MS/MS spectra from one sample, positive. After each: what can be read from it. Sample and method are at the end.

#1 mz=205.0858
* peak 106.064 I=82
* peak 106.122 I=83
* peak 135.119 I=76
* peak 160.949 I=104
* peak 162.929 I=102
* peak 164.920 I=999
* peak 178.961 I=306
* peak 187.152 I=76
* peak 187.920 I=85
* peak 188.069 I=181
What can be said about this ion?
Reads as inorganic or metal-containing ion. Estimated probability 0.80. Eluted at 184 s.

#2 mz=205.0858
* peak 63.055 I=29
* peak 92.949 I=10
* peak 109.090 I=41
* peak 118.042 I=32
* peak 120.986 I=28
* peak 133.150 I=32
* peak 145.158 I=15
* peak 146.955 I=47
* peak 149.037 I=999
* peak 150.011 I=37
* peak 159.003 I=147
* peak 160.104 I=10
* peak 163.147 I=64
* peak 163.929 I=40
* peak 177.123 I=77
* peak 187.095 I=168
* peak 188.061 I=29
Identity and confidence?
Tentative composition C12H13O3+. This scan alone may not settle the call. Eluted at 196 s.

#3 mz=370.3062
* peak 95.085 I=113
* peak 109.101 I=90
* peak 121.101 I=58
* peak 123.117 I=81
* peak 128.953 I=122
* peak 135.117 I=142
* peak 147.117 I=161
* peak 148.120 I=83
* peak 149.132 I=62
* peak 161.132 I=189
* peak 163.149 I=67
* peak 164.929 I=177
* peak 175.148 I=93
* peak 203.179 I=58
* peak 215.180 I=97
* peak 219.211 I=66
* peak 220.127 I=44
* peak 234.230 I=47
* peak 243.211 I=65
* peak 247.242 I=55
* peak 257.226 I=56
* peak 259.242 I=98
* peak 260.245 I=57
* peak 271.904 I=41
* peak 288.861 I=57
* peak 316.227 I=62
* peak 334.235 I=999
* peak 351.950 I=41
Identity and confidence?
By mass alone: 161.132 C12H17+, 149.132 C11H17+, 147.117 C11H15+, 135.117 C10H15+, 123.117 C9H15+, 121.101 C9H13+, 109.101 C8H13+, 95.085 C7H11+. No confident formula. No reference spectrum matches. Eluted at 213 s.

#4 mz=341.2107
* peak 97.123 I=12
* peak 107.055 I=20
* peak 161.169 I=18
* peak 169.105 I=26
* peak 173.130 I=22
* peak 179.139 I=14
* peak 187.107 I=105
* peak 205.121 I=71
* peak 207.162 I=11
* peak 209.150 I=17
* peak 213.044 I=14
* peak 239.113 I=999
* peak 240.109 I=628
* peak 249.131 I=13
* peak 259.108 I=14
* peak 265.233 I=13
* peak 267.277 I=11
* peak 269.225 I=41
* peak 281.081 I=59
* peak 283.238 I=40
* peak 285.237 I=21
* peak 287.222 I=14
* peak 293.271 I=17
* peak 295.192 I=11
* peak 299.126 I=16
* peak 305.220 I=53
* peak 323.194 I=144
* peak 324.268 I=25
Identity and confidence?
Tentative composition C22H29O3+. Some main peaks are unassigned, so the spectrum may be mixed. Eluted at 216 s.

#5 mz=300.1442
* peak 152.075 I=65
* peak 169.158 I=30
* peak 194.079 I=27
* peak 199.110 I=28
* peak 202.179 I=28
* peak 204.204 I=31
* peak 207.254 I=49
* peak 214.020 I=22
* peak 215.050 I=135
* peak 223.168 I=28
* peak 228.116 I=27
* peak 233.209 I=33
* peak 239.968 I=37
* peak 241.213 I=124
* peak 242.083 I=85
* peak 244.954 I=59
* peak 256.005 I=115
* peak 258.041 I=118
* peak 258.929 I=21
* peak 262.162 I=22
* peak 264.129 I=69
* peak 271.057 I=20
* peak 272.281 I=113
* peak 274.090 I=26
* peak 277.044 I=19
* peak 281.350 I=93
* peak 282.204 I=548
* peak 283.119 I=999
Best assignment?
Tentative composition C15H18N5O2+. Eluted at 229 s.

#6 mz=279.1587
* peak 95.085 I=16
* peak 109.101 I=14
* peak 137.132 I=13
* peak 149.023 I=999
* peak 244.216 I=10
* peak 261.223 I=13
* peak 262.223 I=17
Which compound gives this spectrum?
C16H23O4+; most likely C16H22O4 as [M+H]+. No structure assigned. Estimated probability 0.99. Eluted at 230 s.
Assigned peaks: 149.023: C8H5O3+
Structure candidates for C16H22O4 [M+H]+, most likely first: Dibutyl phthalate, CCCCOC(=O)c1ccccc1C(=O)OCCCC 0.30 | Diisobutyl phthalate, CC(C)COC(=O)c1ccccc1C(=O)OCC(C)C 0.07 | MEHP, CCCCC(CC)COC(=O)c1ccccc1C(=O)O 0.05 | none of these 0.58

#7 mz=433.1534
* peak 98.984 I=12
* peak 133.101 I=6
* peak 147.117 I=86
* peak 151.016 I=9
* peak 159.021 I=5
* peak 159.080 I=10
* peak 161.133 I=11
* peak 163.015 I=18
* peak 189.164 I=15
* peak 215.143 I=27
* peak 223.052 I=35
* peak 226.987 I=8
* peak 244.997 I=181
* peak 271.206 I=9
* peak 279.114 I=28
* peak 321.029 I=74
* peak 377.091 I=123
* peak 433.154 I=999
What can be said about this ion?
Precursor loses C4H8 to 377.091. By mass alone: 161.133 C12H17+, 147.117 C11H15+. No confident formula. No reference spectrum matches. Eluted at 233 s.

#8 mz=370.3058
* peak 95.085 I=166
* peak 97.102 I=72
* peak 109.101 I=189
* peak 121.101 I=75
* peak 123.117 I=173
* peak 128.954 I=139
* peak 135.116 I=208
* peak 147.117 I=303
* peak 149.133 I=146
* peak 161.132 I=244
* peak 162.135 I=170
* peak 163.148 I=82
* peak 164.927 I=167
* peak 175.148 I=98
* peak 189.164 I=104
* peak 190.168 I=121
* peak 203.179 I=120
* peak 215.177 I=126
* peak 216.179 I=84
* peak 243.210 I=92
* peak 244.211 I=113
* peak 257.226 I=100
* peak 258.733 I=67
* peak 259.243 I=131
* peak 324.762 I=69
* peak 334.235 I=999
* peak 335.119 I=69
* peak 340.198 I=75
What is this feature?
By mass alone: 163.148 C12H19+, 161.132 C12H17+, 147.117 C11H15+, 123.117 C9H15+, 121.101 C9H13+, 109.101 C8H13+, 95.085 C7H11+. No confident formula. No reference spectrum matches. Eluted at 239 s.

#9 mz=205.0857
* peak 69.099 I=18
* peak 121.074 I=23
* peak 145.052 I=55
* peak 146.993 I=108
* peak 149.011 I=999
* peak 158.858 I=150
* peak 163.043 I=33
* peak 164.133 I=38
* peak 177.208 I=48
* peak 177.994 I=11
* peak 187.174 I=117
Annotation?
Tentative composition C12H13O3+. This scan alone may not settle the call. Some main peaks are unassigned, so the spectrum may be mixed. Eluted at 242 s.

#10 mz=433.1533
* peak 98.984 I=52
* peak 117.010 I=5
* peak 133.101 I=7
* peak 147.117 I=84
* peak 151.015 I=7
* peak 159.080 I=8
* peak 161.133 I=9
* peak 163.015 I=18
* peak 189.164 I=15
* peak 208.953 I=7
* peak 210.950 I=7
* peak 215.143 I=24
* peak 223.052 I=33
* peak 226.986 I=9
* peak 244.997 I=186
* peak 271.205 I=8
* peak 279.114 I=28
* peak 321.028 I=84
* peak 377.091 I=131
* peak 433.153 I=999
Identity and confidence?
Precursor loses C4H8 to 377.091. By mass alone: 147.117 C11H15+. Formula candidates: C24H27NaO4P+ (95% of fragment height). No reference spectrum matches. Eluted at 243 s.

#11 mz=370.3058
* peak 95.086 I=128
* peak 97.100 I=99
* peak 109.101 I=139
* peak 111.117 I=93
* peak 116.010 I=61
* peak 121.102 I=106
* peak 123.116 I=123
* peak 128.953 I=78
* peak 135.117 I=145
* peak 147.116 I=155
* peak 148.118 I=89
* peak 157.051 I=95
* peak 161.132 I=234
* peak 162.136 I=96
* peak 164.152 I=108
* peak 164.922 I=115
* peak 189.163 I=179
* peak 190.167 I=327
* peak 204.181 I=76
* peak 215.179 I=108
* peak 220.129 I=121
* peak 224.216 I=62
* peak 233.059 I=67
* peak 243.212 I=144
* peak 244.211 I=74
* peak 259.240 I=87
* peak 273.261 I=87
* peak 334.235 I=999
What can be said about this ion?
By mass alone: 161.132 C12H17+, 147.116 C11H15+, 135.117 C10H15+, 123.116 C9H15+, 121.102 C9H13+, 111.117 C8H15+, 109.101 C8H13+, 95.086 C7H11+. No confident formula. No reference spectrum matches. Eluted at 249 s.

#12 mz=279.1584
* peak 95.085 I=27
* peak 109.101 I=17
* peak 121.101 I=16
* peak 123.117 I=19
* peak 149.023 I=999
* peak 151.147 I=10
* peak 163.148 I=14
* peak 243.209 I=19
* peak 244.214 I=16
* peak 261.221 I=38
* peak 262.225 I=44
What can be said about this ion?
C16H23O4+; most likely C16H22O4 as [M+H]+. No structure assigned. Likely class: Benzene and substituted derivatives. Estimated probability 0.99. Eluted at 251 s.
Assigned peaks: 149.023: C8H5O3+
Structure candidates for C16H22O4 [M+H]+, most likely first: Dibutyl phthalate, CCCCOC(=O)c1ccccc1C(=O)OCCCC 0.30 | Diisobutyl phthalate, CC(C)COC(=O)c1ccccc1C(=O)OCC(C)C 0.07 | MEHP, CCCCC(CC)COC(=O)c1ccccc1C(=O)O 0.05 | none of these 0.58

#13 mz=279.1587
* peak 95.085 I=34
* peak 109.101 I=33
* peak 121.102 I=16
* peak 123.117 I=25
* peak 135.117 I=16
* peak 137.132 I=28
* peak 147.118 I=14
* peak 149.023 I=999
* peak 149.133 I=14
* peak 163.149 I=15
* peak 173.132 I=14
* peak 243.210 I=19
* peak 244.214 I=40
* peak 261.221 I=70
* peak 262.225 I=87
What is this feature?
C16H23O4+; most likely C16H22O4 as [M+H]+. No structure assigned. Estimated probability 0.97. Eluted at 262 s.
Assigned peaks: 149.023: C8H5O3+
Structure candidates for C16H22O4 [M+H]+, most likely first: Dibutyl phthalate, CCCCOC(=O)c1ccccc1C(=O)OCCCC 0.30 | Diisobutyl phthalate, CC(C)COC(=O)c1ccccc1C(=O)OCC(C)C 0.07 | MEHP, CCCCC(CC)COC(=O)c1ccccc1C(=O)O 0.05 | none of these 0.58

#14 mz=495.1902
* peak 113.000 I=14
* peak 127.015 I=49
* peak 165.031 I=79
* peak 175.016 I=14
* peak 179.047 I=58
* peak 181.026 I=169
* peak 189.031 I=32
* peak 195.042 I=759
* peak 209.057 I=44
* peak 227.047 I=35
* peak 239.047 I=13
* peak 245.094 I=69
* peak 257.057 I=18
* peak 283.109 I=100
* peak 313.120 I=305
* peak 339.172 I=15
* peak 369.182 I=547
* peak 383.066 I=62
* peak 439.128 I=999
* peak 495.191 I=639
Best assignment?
Precursor loses C4H8 to 439.128. Formula candidates: C21H37O9P2+ (100% of fragment height). The first would be C21H36O9P2 as [M+H]+. Under C21H37O9P2+: peaks explained: 439.128 C17H29O9P2+, 383.066 C13H21O9P2+, 369.182 C19H30O5P+, 313.120 C15H22O5P+, 283.109 C14H20O4P+, 245.094 C11H18O4P+, 209.057 C7H14O5P+, 195.042 C6H12O5P+, 181.026 C5H10O5P+, 179.047 C6H12O4P+, 165.031 C5H10O4P+, 127.015 C2H8O4P+. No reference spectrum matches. Eluted at 267 s.

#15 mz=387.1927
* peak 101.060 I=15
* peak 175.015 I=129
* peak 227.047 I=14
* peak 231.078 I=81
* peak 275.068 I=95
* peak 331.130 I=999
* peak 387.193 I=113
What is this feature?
Precursor loses C4H8 to 331.130. Formula candidates: C19H32O6P+ (100% of fragment height). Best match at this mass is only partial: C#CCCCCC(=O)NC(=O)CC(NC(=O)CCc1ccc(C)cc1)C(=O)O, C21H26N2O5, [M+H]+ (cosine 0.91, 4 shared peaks). Eluted at 270 s.

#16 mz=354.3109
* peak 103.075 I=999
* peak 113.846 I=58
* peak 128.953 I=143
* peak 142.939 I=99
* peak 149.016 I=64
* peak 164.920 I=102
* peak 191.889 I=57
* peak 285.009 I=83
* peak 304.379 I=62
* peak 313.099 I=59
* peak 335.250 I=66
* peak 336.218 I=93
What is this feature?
Reads as siloxane background ion. This scan alone may not settle the call. Estimated probability 0.93. Eluted at 274 s.

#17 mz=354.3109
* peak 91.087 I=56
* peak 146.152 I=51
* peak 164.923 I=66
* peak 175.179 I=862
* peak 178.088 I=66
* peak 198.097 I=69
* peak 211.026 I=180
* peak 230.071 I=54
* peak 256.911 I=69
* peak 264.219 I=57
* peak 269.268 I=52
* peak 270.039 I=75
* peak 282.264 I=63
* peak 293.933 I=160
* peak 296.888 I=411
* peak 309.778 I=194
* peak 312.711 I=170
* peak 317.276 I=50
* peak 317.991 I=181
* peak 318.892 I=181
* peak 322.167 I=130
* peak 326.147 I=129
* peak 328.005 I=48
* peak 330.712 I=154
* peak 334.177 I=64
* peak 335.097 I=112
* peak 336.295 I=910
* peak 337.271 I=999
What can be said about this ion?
Reads as siloxane background ion. This scan alone may not settle the call. Estimated probability 0.93. Eluted at 275 s.

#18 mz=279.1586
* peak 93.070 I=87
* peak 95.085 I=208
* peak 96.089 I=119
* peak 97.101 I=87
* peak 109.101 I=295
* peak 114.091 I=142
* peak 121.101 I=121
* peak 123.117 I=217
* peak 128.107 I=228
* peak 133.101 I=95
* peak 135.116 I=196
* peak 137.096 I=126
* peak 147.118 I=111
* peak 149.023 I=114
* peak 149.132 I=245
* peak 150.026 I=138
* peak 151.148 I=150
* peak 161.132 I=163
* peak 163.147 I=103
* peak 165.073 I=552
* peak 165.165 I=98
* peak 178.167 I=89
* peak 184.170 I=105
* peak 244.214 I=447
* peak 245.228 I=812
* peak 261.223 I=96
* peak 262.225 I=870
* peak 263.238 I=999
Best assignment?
C16H23O4+; most likely C16H22O4 as [M+H]+. No structure assigned. Eluted at 275 s.

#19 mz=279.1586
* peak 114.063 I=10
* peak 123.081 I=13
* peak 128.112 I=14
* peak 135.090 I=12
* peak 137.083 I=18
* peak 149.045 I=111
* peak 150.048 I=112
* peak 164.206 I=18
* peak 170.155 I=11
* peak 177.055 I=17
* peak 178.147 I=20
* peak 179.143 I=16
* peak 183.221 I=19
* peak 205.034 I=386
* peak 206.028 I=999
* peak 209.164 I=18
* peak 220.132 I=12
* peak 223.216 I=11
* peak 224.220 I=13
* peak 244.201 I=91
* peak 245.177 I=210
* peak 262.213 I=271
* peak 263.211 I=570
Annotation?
Composition C16H23O4+; not identified further. This scan alone may not settle the call. Some main peaks are unassigned, so the spectrum may be mixed. Eluted at 276 s.

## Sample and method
Organism or sample type: Homo sapiens
Material: plasma
Method: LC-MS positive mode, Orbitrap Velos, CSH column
Extract: modified Folch chloroform/methanol
Study: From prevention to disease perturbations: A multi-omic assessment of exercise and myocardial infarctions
